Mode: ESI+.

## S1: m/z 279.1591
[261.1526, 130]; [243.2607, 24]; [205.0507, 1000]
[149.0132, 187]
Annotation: The ion is C16H23O4+. This scan alone may not settle the call. Some main peaks are unassigned, so the spectrum may be mixed. Elutes at 4.4 min.

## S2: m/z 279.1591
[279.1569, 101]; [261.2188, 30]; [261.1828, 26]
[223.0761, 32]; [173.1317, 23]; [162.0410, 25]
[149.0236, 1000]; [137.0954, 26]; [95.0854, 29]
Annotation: [M+H]+ of C16H22O4; a weak lead is Dibutyl phthalate, CCCCOC(=O)c1ccccc1C(=O)OCCCC or something close to it. Class: Benzene and substituted derivatives. Estimated probability 0.51. Elutes at 4.6 min.
Peak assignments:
149.0236 C8H5O3+ (C8H18O lost)
279.1569 precursor
Structure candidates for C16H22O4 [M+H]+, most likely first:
Dibutyl phthalate, CCCCOC(=O)c1ccccc1C(=O)OCCCC: 0.51
Diisobutyl phthalate, CC(C)COC(=O)c1ccccc1C(=O)OCC(C)C: 0.07
MEHP, CCCCC(CC)COC(=O)c1ccccc1C(=O)O: 0.05
none of these: 0.37

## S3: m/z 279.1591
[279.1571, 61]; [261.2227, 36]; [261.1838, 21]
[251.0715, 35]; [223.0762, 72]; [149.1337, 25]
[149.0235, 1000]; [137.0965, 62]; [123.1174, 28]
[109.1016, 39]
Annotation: [M+H]+ of C16H22O4; a weak lead is Dibutyl phthalate, CCCCOC(=O)c1ccccc1C(=O)OCCCC or something close to it. Class: Benzene and substituted derivatives. Estimated probability 0.50. Elutes at 4.7 min.
Peak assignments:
137.0965 C9H13O+ (C7H10O3 lost)
149.0235 C8H5O3+ (C8H18O lost)
279.1571 precursor
Structure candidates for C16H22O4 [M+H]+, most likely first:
Dibutyl phthalate, CCCCOC(=O)c1ccccc1C(=O)OCCCC: 0.50
Diisobutyl phthalate, CC(C)COC(=O)c1ccccc1C(=O)OCC(C)C: 0.07
MEHP, CCCCC(CC)COC(=O)c1ccccc1C(=O)O: 0.05
none of these: 0.38

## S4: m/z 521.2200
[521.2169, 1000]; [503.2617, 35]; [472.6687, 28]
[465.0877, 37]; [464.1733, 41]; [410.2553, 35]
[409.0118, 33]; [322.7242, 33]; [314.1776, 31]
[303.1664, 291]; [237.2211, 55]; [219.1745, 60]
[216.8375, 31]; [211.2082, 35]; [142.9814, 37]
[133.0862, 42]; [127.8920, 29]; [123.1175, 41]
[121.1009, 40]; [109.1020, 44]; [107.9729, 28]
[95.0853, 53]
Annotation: Low-mass fragments fit 123.1175 C9H15+, 109.1020 C8H13+. No confident formula. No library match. Elutes at 4.8 min.

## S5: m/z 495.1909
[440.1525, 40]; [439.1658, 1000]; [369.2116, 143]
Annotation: Formula candidates: C21H37O9P2+ (100% of fragment height). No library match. Elutes at 4.6 min.

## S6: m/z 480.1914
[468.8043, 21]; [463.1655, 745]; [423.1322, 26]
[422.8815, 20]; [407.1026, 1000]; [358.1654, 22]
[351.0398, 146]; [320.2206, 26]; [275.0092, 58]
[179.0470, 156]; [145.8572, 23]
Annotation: Losses from the precursor: NH3 to 463.1655. Formula candidates: C29H26N3O4+ (77% of fragment height); C24H31N3NaO4S+ (81% of fragment height). Under C29H26N3O4+: assigned ions: 463.1655 C29H23N2O4+, 407.1026 C25H15N2O4+. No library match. Elutes at 4.5 min.

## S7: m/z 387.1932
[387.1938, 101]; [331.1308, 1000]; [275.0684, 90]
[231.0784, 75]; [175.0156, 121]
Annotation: Losses from the precursor: C4H8 to 331.1308. Formula candidates: C19H32O6P+ (100% of fragment height). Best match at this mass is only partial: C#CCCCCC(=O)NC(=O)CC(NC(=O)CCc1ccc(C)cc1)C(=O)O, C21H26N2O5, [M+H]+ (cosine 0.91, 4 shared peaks). Elutes at 4.5 min.

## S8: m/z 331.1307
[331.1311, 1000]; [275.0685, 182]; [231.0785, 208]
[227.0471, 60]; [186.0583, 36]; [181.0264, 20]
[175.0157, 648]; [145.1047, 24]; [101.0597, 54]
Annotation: Ion formula probably C15H24O6P+. Estimated probability 0.50. Elutes at 4.6 min.
Peak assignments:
101.0597 C5H9O2+
175.0157 C6H8O4P+ (C9H16O2 lost)
227.0471 C10H12O4P+ (C5H12O2 lost)
231.0785 C10H16O4P+ (C5H8O2 lost)
275.0685 C11H16O6P+ (C4H8 lost)
331.1311 precursor
Structure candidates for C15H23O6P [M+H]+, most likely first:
CCCCOP(=O)(OCC1(CO)COC1)Oc1ccccc1 (in silico): 0.15
none of these: 0.85

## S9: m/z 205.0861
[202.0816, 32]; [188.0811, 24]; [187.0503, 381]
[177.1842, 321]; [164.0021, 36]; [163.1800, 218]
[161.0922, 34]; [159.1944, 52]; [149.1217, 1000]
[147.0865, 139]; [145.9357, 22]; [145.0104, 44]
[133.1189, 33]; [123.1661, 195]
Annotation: The ion is C12H13O3+. This scan alone may not settle the call. Some main peaks are unassigned, so the spectrum may be mixed. Elutes at 4.7 min.

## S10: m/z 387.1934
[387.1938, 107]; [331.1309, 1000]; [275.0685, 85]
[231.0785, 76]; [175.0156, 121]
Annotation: Ion formula probably C22H23N6O+. Another ion of the same compound would help confirm this. Estimated probability 0.65. Elutes at 4.6 min.
Peak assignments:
331.1309 C18H15N6O+ (C4H8 lost)
387.1938 precursor

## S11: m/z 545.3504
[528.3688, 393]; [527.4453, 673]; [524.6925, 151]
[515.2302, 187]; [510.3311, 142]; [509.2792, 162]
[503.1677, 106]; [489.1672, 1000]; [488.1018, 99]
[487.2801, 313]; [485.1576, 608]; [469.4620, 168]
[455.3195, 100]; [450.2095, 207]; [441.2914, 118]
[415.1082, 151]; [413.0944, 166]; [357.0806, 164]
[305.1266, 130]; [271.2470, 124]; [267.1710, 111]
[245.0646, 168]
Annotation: Ion formula probably C31H50N2O4P+. Another ion of the same compound would help confirm this. Some main peaks are unassigned, so the spectrum may be mixed. Elutes at 5.1 min.

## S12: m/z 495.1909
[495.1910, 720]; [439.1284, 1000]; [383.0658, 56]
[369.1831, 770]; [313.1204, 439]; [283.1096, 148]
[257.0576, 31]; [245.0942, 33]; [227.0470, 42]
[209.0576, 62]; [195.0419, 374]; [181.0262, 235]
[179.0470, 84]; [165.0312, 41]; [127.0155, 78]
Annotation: Losses from the precursor: C4H8 to 439.1284. Formula candidates: C21H37O9P2+ (100% of fragment height). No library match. Elutes at 4.6 min.

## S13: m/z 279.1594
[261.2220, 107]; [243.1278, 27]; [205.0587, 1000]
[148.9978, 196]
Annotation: The ion is C16H23O4+. This scan alone may not settle the call. Some main peaks are unassigned, so the spectrum may be mixed. Elutes at 4.9 min.

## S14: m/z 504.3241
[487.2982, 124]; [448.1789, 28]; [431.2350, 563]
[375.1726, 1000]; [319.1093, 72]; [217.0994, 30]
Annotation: Tentatively CC(C)(C)c1cc2c(c(C(C)(C)C)c1)OP(=O)(O)Oc1c(cc(C(C)(C)C)cc1C(C)(C)C)C2 (C29H43O4P, [M+NH4]+). Estimated probability 0.61. Elutes at 5.0 min.
Peak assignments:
319.1093 C17H20O4P+ (C12H27N lost)
375.1726 C21H28O4P+ (C8H19N lost)
431.2350 C25H36O4P+ (C4H11N lost)
487.2982 C29H44O4P+ (NH3 lost)
Structure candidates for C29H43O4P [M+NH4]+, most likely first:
CC(C)(C)c1cc2c(c(C(C)(C)C)c1)OP(=O)(O)Oc1c(cc(C(C)(C)C)cc1C(C)(C)C)C2: 0.61
none of these: 0.39

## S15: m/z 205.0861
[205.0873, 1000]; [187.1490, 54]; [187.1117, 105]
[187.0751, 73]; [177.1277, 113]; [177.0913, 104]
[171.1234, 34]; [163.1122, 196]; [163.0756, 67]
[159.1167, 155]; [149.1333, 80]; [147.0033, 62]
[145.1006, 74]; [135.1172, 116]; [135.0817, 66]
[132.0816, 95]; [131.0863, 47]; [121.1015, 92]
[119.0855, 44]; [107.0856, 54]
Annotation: Ion formula probably C12H13O3+. This scan alone may not settle the call. Elutes at 4.9 min.

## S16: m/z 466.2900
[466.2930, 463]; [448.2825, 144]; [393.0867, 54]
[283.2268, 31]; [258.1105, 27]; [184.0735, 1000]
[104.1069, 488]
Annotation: C22H45NO7P+; most likely C22H44NO7P as [M+H]+. No structure assigned. Class: Glycerophospholipids. Estimated probability 0.90. Elutes at 5.1 min.
Peak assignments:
104.1069 C5H14NO+
184.0735 C5H15NO4P+
448.2825 C22H43NO6P+ (H2O lost)
466.2930 precursor

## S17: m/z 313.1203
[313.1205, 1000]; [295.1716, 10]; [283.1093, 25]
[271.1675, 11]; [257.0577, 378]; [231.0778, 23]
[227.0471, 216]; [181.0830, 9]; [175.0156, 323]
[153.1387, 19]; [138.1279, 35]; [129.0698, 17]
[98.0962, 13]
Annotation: Losses from the precursor: C4H8 to 257.0577. Low-mass fragments fit 153.1387 C9H17N2+, 138.1279 C9H16N+. No confident formula. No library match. Elutes at 4.8 min.

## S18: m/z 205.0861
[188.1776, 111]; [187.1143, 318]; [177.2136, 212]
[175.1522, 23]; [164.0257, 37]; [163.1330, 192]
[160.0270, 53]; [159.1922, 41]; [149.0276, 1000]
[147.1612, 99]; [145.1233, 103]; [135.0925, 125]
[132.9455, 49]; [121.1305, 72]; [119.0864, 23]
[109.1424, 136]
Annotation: The ion is C12H13O3+. This scan alone may not settle the call. Some main peaks are unassigned, so the spectrum may be mixed. Elutes at 4.9 min.

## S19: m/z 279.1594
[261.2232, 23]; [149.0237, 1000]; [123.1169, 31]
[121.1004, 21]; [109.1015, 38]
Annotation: [M+H]+ of C16H22O4; a weak lead is Dibutyl phthalate, CCCCOC(=O)c1ccccc1C(=O)OCCCC or something close to it. Class: Benzene and substituted derivatives. Estimated probability 0.51. Elutes at 4.9 min.
Peak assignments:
149.0237 C8H5O3+ (C8H18O lost)
Structure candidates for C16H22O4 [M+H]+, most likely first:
Dibutyl phthalate, CCCCOC(=O)c1ccccc1C(=O)OCCCC: 0.51
Diisobutyl phthalate, CC(C)COC(=O)c1ccccc1C(=O)OCC(C)C: 0.07
MEHP, CCCCC(CC)COC(=O)c1ccccc1C(=O)O: 0.05
none of these: 0.37

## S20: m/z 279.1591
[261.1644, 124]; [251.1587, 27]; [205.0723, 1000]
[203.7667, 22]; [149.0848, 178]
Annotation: The ion is C16H23O4+. This scan alone may not settle the call. Some main peaks are unassigned, so the spectrum may be mixed. Elutes at 4.7 min.

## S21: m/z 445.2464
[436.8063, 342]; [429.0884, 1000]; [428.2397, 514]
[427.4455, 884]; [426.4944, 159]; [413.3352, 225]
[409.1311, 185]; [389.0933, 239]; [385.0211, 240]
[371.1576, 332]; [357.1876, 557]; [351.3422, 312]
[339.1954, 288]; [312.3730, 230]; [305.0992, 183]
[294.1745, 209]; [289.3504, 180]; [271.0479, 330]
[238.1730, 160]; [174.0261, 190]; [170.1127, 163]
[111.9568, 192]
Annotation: Ion formula probably C24H29N8O+. Another ion of the same compound would help confirm this. Some main peaks are unassigned, so the spectrum may be mixed. Elutes at 4.6 min.

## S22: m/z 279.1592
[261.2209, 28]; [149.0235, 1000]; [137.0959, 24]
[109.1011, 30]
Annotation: [M+H]+ of C16H22O4; a weak lead is Dibutyl phthalate, CCCCOC(=O)c1ccccc1C(=O)OCCCC or something close to it. Estimated probability 0.51. Elutes at 5.1 min.
Peak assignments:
149.0235 C8H5O3+ (C8H18O lost)
Structure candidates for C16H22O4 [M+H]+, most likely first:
Dibutyl phthalate, CCCCOC(=O)c1ccccc1C(=O)OCCCC: 0.51
Diisobutyl phthalate, CC(C)COC(=O)c1ccccc1C(=O)OCC(C)C: 0.07
MEHP, CCCCC(CC)COC(=O)c1ccccc1C(=O)O: 0.05
none of these: 0.37

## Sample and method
Organism or sample type: Homo sapiens
Instrument: LTQ Velos ETD
Run details: method: LC-MS/MS lipidomics, positive mode; clinical group: reference population, no known metabolic disease; material: cerebrospinal fluid
Data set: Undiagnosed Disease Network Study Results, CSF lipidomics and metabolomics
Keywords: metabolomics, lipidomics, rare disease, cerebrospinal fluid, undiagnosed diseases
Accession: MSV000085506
